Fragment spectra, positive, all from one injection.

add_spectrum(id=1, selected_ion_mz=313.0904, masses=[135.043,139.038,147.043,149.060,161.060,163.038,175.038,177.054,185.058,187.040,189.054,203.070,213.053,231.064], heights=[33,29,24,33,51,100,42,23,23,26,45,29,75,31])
Fragment formulas: 213.053 C13H9O3+, 163.038 C9H7O3+. C14H17O8+; most likely C14H16O8 as [M+H]+. No structure assigned. Confidence 0.82. Elutes at 45 s.

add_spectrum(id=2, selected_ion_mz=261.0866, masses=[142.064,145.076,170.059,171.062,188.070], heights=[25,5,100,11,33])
[M+H]+ of C13H12N2O4; best candidate, uncertain: O=C(O)C1Cc2c([nH]c3ccccc23)C(C(=O)O)N1. Confidence 0.59. Elutes at 87 s.
Ranked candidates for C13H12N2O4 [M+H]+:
0.59 O=C(O)C1Cc2c([nH]c3ccccc23)C(C(=O)O)N1
0.41 other

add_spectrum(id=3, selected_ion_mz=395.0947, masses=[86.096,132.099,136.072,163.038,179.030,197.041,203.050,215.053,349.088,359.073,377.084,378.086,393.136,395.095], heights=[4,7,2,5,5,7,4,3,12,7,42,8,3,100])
Precursor loses H2O to 377.084, 2 H2O to 359.073, CH2O2 to 349.088. C16H20NaO10+; most likely C16H20O10 as [M+Na]+. No structure assigned. Another ion of the same compound would help confirm this. Confidence 0.75. Elutes at 25 s.

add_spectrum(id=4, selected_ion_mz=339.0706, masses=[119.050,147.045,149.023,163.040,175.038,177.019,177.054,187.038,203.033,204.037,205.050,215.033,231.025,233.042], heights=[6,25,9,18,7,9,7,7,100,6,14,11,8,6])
Precursor loses C6H8O6 to 163.040. C15H15O9+; most likely C15H14O9 as [M+H]+. No structure assigned. A better scan would help confirm this. Confidence 0.76. Elutes at 88 s.

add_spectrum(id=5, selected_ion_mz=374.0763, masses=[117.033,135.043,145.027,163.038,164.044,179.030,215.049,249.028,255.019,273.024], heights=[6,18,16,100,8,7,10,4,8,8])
No confident match or formula. Elutes at 55 s.

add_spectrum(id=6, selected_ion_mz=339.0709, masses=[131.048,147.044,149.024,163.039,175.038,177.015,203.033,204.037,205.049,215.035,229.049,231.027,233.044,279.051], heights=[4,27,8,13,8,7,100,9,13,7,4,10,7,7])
Precursor loses C6H8O6 to 163.039. Fragments: 205.049 C11H9O4+, 203.033 C11H7O4+, 163.039 C9H7O3+, 147.044 C9H7O2+. C15H15O9+; most likely C15H14O9 as [M+H]+. No structure assigned. Confidence 0.79. Elutes at 89 s.

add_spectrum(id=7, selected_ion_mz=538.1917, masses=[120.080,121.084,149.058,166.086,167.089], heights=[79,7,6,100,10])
Tentative composition C25H32NO12+. Confidence 0.51. Elutes at 29 s.

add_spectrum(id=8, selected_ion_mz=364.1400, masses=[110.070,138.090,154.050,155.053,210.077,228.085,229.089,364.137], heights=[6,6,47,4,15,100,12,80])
Small ions: 154.050 C7H8NO3+, 110.070 C5H8N3+. Elutes at 63 s.

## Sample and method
Source given for the study: food metagenome
Acquired on: maXis
Method: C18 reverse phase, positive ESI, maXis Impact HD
Extract: ethanol-water
Material: food
Dataset: GFOP - Food - Plate1-26;28
Tags: Food, Global FoodOmics, GFOP, Beverage
